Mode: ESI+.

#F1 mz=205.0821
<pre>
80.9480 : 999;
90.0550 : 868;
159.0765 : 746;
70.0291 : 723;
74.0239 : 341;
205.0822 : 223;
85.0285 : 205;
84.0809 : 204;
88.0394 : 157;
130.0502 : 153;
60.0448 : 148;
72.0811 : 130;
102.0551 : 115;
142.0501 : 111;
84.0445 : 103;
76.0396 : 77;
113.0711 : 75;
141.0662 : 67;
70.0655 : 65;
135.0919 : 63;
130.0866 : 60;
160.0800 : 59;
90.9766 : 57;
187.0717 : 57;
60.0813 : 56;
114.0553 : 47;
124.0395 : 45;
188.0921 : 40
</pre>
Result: Likely formula C7H12N2O5 ([M+H]+, ion C7H13N2O5+). Retention time: 0.3 min.
Chance of each structure for C7H12N2O5 [M+H]+: aspartylalanine, CC(NC(=O)C(N)CC(=O)O)C(=O)O 0.17; beta-aspartyl-alanine, CC(NC(=O)CC(N)C(=O)O)C(=O)O 0.14; other 0.69
Peak formulas, by exact mass: 60.0448 C2H6NO+; 60.0813 C3H10N+; 70.0291 C3H4NO+; 70.0655 C4H8N+; 72.0811 C4H10N+; 74.0239 C2H4NO2+; 76.0396 C2H6NO2+; 84.0445 C4H6NO+; 84.0809 C5H10N+; 85.0285 C4H5O2+; 88.0394 C3H6NO2+; 90.0550 C3H8NO2+; 102.0551 C4H8NO2+; 113.0711 C5H9N2O+ (loss of C2H4O4); 114.0553 C5H8NO2+ (loss of C2H5NO3); 124.0395 C6H6NO2+ (loss of CH7NO3); 130.0502 C5H8NO3+ (loss of C2H5NO2); 130.0866 C6H12NO2+ (loss of CHNO3); 141.0662 C6H9N2O2+ (loss of CH2O2 + H2O); 142.0501 C6H8NO3+ (loss of CH5NO2); 159.0765 C6H11N2O3+ (loss of CH2O2); 187.0717 C7H11N2O4+ (loss of H2O); 205.0822 precursor

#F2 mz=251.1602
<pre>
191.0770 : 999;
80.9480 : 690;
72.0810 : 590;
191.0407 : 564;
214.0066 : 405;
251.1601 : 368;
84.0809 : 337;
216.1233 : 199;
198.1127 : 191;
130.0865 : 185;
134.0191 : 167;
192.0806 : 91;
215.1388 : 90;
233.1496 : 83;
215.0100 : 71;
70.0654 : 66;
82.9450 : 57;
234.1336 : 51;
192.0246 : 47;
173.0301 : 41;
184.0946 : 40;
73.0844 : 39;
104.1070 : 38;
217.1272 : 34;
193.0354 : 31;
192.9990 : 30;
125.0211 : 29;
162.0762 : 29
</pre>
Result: Likely formula C10H22N2O5 ([M+H]+, ion C10H23N2O5+). Retention time: 0.2 min.

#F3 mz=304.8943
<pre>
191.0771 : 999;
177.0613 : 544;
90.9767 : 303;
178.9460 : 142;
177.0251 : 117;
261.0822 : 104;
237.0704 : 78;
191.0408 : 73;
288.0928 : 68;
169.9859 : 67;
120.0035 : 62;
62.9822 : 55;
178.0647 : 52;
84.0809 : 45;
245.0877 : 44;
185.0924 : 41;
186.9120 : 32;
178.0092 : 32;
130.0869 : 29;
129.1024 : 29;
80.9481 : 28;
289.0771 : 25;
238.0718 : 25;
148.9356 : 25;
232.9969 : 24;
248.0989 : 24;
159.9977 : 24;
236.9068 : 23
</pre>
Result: Likely inorganic or metal-containing ion. A better scan would help confirm this. Retention time: 0.2 min.

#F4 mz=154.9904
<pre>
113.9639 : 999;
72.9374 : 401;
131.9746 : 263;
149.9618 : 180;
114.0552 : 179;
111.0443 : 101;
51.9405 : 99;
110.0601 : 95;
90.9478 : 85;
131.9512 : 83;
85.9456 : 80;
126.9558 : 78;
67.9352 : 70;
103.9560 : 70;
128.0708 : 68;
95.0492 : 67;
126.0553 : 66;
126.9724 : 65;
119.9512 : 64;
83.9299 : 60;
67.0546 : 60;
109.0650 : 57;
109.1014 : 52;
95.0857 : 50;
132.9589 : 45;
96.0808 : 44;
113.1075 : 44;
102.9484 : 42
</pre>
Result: Likely inorganic or metal-containing ion. Retention time: 0.1 min.

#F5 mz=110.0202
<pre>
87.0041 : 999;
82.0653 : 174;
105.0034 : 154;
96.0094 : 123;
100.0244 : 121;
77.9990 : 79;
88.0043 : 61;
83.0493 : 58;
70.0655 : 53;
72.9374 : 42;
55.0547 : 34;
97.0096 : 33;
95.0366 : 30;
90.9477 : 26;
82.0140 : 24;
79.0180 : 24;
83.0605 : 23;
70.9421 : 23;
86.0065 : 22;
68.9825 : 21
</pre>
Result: Likely magnesium adduct ion: MgC2H4N3O+. Retention time: 0.2 min.

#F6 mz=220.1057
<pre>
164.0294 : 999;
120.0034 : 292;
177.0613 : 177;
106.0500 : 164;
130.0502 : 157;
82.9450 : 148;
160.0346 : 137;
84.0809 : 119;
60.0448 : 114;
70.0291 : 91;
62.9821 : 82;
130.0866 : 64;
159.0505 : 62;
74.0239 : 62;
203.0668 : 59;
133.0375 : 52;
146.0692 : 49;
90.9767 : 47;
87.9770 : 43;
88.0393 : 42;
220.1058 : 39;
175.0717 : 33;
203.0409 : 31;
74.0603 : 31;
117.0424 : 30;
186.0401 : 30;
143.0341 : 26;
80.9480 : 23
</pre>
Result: Ion formula probably C9H15N3NaO2+. This spectrum alone may not be enough to confirm it. Much of the strong signal is not assigned to this ion. Retention time: 0.2 min.

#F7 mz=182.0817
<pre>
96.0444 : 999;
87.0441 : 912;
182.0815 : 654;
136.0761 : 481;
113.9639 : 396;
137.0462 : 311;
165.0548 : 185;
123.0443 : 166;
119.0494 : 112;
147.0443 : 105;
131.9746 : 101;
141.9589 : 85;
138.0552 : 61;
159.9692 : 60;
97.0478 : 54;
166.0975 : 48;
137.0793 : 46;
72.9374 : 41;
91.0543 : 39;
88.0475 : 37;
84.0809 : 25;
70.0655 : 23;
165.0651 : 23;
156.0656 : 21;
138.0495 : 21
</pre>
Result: Tentatively Tyrosine, NC(Cc1ccc(O)cc1)C(=O)O (C9H11NO3, [M+H]+). Retention time: 0.3 min.
Chance of each structure for C9H11NO3 [M+H]+: Tyrosine, NC(Cc1ccc(O)cc1)C(=O)O 0.67; other 0.33
Peak formulas, by exact mass: 87.0441 C4H7O2+ (loss of C5H5NO); 96.0444 C5H6NO+ (loss of C4H6O2); 119.0494 C8H7O+ (loss of CH5NO2); 123.0443 C7H7O2+ (loss of C2H5NO); 136.0761 C8H10NO+ (loss of CH2O2); 138.0552 C7H8NO2+ (loss of C2H4O); 147.0443 C9H7O2+ (loss of H2O + NH3); 165.0548 C9H9O3+ (loss of NH3); 182.0815 precursor

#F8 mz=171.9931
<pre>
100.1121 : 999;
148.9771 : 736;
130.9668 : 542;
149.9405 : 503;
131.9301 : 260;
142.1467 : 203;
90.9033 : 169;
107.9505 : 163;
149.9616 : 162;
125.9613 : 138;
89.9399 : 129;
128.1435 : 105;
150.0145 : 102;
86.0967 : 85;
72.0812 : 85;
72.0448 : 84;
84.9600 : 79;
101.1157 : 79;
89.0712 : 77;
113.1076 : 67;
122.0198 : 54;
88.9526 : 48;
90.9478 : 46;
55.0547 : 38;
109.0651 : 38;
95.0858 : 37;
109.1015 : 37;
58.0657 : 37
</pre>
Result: Likely inorganic or metal-containing ion. Retention time: 0.2 min.

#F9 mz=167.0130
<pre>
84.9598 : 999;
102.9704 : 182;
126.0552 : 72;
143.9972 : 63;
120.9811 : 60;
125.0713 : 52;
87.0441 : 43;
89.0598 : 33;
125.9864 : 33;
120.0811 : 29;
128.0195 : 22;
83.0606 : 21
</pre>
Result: Likely inorganic or metal-containing ion. Retention time: 0.1 min.

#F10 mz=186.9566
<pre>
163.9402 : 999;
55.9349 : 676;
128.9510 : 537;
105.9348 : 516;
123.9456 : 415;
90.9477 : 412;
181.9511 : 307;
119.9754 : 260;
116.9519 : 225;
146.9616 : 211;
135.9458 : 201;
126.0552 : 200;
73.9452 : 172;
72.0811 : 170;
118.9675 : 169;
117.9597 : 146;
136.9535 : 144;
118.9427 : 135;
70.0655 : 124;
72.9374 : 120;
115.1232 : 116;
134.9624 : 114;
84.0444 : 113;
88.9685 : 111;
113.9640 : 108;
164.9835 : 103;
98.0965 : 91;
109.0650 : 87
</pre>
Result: Likely inorganic or metal-containing ion. Retention time: 0.1 min.

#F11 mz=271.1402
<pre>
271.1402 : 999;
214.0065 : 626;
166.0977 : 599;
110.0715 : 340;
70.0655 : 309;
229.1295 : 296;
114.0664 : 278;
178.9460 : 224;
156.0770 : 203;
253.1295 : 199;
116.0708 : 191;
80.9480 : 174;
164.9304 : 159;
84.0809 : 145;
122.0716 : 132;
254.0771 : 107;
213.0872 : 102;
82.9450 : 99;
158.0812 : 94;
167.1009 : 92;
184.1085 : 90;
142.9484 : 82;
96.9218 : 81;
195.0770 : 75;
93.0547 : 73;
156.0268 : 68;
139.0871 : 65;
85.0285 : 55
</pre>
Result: Ion formula C11H19N4O4+; adduct and structure open. Class: Carboxylic acids and derivatives. Retention time: 0.3 min.
Peak formulas, by exact mass: 70.0655 C4H8N+; 84.0809 C5H10N+; 85.0285 C4H5O2+; 93.0547 C3H9O3+; 110.0715 C5H8N3+; 114.0664 C4H8N3O+; 116.0708 C5H10NO2+; 122.0716 C6H8N3+; 139.0871 C7H11N2O+; 156.0770 C6H10N3O2+; 158.0812 C7H12NO3+; 166.0977 C8H12N3O+; 184.1085 C8H14N3O2+ (loss of C3H5NO2); 195.0770 C9H11N2O3+ (loss of C2H8N2O); 213.0872 C9H13N2O4+ (loss of C2H6N2); 229.1295 C9H17N4O3+ (loss of C2H2O); 253.1295 C11H17N4O3+ (loss of H2O); 271.1402 precursor

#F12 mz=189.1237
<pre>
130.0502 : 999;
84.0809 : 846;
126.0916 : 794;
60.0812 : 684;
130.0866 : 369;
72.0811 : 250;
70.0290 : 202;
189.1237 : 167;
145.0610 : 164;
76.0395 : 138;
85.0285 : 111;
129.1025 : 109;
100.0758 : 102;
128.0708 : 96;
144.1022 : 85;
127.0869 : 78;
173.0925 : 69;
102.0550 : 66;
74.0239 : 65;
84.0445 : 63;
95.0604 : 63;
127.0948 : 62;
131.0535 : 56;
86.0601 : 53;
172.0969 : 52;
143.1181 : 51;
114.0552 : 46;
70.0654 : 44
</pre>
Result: Likely formula C8H16N2O3 ([M+H]+, ion C8H17N2O3+). Retention time: 0.3 min.
Chance of each structure for C8H16N2O3 [M+H]+: N-alpha-acetyllysine, CC(=O)NC(CCCCN)C(=O)O 0.09; CC(C)NC(=O)CCC(N)C(=O)O 0.03; other 0.88
Peak formulas, by exact mass: 60.0812 C3H10N+; 70.0290 C3H4NO+; 70.0654 C4H8N+; 72.0811 C4H10N+; 74.0239 C2H4NO2+; 76.0395 C2H6NO2+; 84.0445 C4H6NO+; 84.0809 C5H10N+; 85.0285 C4H5O2+; 86.0601 C4H8NO+; 95.0604 C5H7N2+ (loss of C3H10O3); 100.0758 C5H10NO+ (loss of C3H7NO2); 102.0550 C4H8NO2+ (loss of C4H9NO); 114.0552 C5H8NO2+ (loss of C3H9NO); 126.0916 C7H12NO+ (loss of CH5NO2); 127.0869 C6H11N2O+ (loss of C2H6O2); 128.0708 C6H10NO2+ (loss of C2H7NO); 129.1025 C6H13N2O+ (loss of C2H4O2); 130.0502 C5H8NO3+ (loss of C3H9N); 130.0866 C6H12NO2+ (loss of C2H5NO); 143.1181 C7H15N2O+ (loss of CH2O2); 144.1022 C7H14NO2+ (loss of CH3NO); 145.0610 C5H9N2O3+ (loss of C3H8); 172.0969 C8H14NO3+ (loss of NH3); 173.0925 C7H13N2O3+ (loss of CH4); 189.1237 precursor

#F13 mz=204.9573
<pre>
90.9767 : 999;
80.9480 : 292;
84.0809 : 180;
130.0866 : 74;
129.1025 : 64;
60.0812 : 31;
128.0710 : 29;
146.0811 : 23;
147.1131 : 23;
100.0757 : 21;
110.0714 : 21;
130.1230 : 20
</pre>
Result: Unassigned. Retention time: 0.2 min.

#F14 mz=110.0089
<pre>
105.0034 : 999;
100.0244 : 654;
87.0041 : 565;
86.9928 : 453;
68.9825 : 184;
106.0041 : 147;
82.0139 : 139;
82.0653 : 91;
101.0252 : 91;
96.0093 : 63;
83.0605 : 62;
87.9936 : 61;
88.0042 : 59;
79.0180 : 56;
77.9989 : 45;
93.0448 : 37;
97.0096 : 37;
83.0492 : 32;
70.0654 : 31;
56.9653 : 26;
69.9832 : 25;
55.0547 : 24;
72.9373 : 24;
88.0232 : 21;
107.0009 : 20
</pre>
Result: Likely magnesium adduct ion: MgC3H4NO2+. Retention time: 0.2 min.

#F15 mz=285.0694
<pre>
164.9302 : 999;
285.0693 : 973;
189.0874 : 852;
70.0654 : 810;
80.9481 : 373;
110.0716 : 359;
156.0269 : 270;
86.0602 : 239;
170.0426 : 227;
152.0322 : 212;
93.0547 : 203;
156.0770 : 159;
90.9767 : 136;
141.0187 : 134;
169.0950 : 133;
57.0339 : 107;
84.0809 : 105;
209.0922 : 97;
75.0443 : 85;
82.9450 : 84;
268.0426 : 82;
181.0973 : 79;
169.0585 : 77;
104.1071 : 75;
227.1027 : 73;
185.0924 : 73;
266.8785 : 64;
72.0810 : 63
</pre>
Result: Ion formula C9H14N2NaO7+; adduct and structure open. Retention time: 0.3 min.
Peak formulas, by exact mass: 57.0339 C3H5O+; 70.0654 C4H8N+; 72.0810 C4H10N+; 75.0443 C3H7O2+; 84.0809 C5H10N+; 86.0602 C4H8NO+; 93.0547 C3H9O3+; 141.0187 C6H5O4+; 152.0322 C5H7NNaO3+; 156.0269 C4H7NNaO4+; 169.0585 C5H10N2NaO3+; 169.0950 C6H14N2NaO2+; 170.0426 C5H9NNaO4+; 189.0874 C7H13N2O4+ (loss of C2HNaO3); 268.0426 C9H11NNaO7+ (loss of NH3); 285.0693 precursor

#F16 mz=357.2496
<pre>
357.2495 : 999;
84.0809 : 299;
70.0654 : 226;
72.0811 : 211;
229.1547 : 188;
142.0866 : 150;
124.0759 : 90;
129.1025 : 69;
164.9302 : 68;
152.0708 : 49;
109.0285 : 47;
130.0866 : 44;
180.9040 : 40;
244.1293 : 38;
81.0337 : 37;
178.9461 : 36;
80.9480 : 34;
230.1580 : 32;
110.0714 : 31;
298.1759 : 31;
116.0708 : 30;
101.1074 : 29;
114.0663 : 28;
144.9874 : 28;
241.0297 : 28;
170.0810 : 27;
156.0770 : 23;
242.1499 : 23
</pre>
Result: Ion formula probably C17H33N4O4+. A better scan would help confirm this. Retention time: 0.2 min.
Chance of each structure for C17H32N4O4 [M+H]+: Leu-Lys-Pro, CC(C)CC(N)C(=O)NC(CCCCN)C(=O)N1CCCC1C(=O)O 0.03; Pro-Lys-Ile, CCC(C)C(NC(=O)C(CCCCN)NC(=O)C1CCCN1)C(=O)O 0.03; Lys-Pro-Ile, CCC(C)C(NC(=O)C1CCCN1C(=O)C(N)CCCCN)C(=O)O 0.03; Lys-Ile-Pro, CCC(C)C(NC(=O)C(N)CCCCN)C(=O)N1CCCC1C(=O)O 0.03; other 0.88
Peak formulas, by exact mass: 70.0654 C4H8N+; 72.0811 C4H10N+; 81.0337 C5H5O+; 84.0809 C5H10N+; 101.1074 C5H13N2+; 109.0285 C6H5O2+; 110.0714 C5H8N3+; 114.0663 C4H8N3O+; 116.0708 C5H10NO2+; 124.0759 C7H10NO+; 129.1025 C6H13N2O+; 130.0866 C6H12NO2+; 142.0866 C7H12NO2+; 152.0708 C8H10NO2+; 156.0770 C6H10N3O2+; 170.0810 C8H12NO3+; 229.1547 C11H21N2O3+; 242.1499 C11H20N3O3+; 244.1293 C10H18N3O4+; 298.1759 C14H24N3O4+ (loss of C3H9N); 357.2495 precursor

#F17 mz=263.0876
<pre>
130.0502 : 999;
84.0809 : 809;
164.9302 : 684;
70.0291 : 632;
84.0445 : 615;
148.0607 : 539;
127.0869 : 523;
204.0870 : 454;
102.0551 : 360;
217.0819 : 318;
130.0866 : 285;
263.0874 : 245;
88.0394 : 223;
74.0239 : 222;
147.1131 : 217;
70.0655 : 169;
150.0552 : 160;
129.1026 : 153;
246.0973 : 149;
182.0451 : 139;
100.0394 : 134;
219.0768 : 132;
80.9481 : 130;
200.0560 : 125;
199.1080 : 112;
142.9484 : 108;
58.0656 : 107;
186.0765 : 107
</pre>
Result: Tentatively Asp-Glu, NC(CC(=O)O)C(=O)NC(CCC(=O)O)C(=O)O or a related isomer (C9H14N2O7, [M+H]+). Retention time: 0.3 min.
Peak formulas, by exact mass: 58.0656 C3H8N+; 70.0291 C3H4NO+; 70.0655 C4H8N+; 74.0239 C2H4NO2+; 84.0445 C4H6NO+; 84.0809 C5H10N+; 88.0394 C3H6NO2+; 100.0394 C4H6NO2+; 102.0551 C4H8NO2+; 127.0869 C6H11N2O+; 129.1026 C6H13N2O+; 130.0502 C5H8NO3+; 130.0866 C6H12NO2+; 147.1131 C6H15N2O2+; 148.0607 C5H10NO4+; 150.0552 C8H8NO2+; 182.0451 C8H8NO4+ (loss of CH7NO3); 186.0765 C8H12NO4+ (loss of CH3NO3); 200.0560 C8H10NO5+ (loss of CH5NO2); 204.0870 C8H14NO5+ (loss of CHNO2); 217.0819 C8H13N2O5+ (loss of CH2O2); 263.0874 precursor

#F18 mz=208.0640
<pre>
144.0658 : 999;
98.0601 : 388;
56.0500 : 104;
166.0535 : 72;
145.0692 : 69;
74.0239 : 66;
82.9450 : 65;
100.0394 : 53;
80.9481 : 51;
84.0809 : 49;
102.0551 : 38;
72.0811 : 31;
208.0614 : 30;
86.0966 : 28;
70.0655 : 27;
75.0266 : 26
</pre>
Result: Tentatively N-Acetylmethionine sulfoxide, CC(=O)NC(CCS(C)=O)C(=O)O (C7H13NO4S, [M+H]+). Class: Carboxylic acids and derivatives. Retention time: 0.3 min.
Chance of each structure for C7H13NO4S [M+H]+: N-Acetylmethionine sulfoxide, CC(=O)NC(CCS(C)=O)C(=O)O 0.66; other 0.34
Peak formulas, by exact mass: 56.0500 C3H6N+; 74.0239 C2H4NO2+; 84.0809 C5H10N+; 98.0601 C5H8NO+; 100.0394 C4H6NO2+; 144.0658 C6H10NO3+ (loss of CH4OS); 166.0535 C5H12NO3S+ (loss of C2H2O)

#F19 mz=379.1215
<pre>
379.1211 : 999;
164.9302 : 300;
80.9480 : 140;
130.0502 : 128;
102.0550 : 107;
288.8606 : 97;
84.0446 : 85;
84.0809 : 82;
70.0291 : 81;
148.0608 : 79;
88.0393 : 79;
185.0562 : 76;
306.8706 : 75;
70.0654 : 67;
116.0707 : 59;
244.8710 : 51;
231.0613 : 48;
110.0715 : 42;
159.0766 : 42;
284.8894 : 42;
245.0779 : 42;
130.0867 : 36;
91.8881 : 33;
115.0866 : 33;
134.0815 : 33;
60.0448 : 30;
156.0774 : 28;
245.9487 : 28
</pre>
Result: Low-mass fragments fit 159.0766 C6H11N2O3+, 134.0815 C5H12NO3+, 130.0867 C6H12NO2+, 130.0502 C5H8NO3+, 116.0707 C5H10NO2+, 115.0866 C5H11N2O+, 102.0550 C4H8NO2+, 88.0393 C3H6NO2+, 84.0809 C5H10N+, 84.0446 C4H6NO+, 70.0654 C4H8N+, 70.0291 C3H4NO+, 60.0448 C2H6NO+. Often a marker: 84.0809 (lysine or pipecolate immonium), 84.0446 (glutamate or glutamine fragment), 70.0654 (proline immonium); isomers are possible. Retention time: 0.3 min.

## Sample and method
Organism: Mus musculus
Acquired on: Q Exactive
Preparation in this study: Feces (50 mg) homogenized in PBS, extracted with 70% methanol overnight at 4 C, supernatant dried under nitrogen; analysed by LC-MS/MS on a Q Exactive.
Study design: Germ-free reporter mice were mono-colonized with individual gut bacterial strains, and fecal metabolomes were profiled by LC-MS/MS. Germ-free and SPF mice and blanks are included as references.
Material: feces
Treatment: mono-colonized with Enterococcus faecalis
Study: Mono-Colonized GF Reporter Mice
MassIVE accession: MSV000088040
